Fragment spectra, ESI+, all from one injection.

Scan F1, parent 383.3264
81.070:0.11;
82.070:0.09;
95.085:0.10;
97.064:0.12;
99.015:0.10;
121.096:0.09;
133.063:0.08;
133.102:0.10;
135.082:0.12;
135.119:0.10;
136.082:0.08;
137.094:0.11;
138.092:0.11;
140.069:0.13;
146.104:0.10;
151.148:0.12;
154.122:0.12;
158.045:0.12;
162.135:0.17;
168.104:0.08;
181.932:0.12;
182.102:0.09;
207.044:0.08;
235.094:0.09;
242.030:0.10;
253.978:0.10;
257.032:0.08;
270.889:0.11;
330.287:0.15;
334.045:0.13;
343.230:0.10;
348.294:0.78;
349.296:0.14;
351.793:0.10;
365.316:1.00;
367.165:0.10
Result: Ion formula probably C22H43N2O3+. Observed at 240 s.

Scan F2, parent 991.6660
104.106:0.52 (C5H14NO+);
128.951:0.06;
184.073:0.16 (C5H15NO4P+);
185.081:0.11 (C9H13O4+);
195.113:0.08;
285.953:0.08;
299.151:0.10 (C14H24N2O3P+);
400.133:0.11;
419.201:0.08;
436.177:0.06;
459.247:0.11;
461.267:0.09;
478.323:0.07;
479.335:0.13;
495.739:0.06;
496.339:1.00;
497.334:0.19;
498.337:0.10 (C34H44NO2+);
501.240:0.08;
518.309:0.10;
526.563:0.05;
526.588:0.05;
588.262:0.08;
596.701:0.08;
609.206:0.09;
628.334:0.06;
637.102:0.07;
660.359:0.10;
754.989:0.06;
809.984:0.07;
851.708:0.10;
856.474:0.09;
868.423:0.06;
893.343:0.09;
931.843:0.10;
991.663:0.06 (C48H101N2O14P2+ (precursor))
Result: Composition C48H101N2O14P2+; not identified further. This scan alone may not settle the call. (p = 0.94). Observed at 373 s.

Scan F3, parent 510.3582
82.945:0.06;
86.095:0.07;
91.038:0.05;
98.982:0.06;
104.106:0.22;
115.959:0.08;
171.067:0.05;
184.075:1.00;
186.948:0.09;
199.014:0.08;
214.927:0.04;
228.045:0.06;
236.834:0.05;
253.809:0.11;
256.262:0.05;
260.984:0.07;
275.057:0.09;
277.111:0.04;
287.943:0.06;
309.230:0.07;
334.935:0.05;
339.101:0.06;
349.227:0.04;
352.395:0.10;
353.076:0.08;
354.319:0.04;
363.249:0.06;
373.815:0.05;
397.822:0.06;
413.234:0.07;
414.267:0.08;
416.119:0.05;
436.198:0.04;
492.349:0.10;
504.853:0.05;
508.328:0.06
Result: Precursor loses H2O to 492.349. Fragments with one fitting formula: 104.106 C5H14NO+. Often a marker: 104.106 (choline); isomers are possible. Observed at 385 s.

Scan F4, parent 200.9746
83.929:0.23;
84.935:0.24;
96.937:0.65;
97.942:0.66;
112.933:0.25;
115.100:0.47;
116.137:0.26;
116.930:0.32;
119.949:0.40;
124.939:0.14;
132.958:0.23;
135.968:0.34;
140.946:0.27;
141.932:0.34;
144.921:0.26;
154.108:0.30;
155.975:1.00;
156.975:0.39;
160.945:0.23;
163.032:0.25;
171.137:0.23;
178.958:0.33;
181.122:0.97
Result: Reads as inorganic or metal-containing ion. (p = 0.65). Observed at 411 s.

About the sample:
Source given for the study: multiple bacteria species
Mass spectrometer: maXis
Time: 72 h anaerobic incubation
Medium: fecal culture medium with bile salts
Method: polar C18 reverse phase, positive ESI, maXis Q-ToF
Strain: Clostridium sp. MSTE9
Extract: methanol
Material: bacterial culture
Study: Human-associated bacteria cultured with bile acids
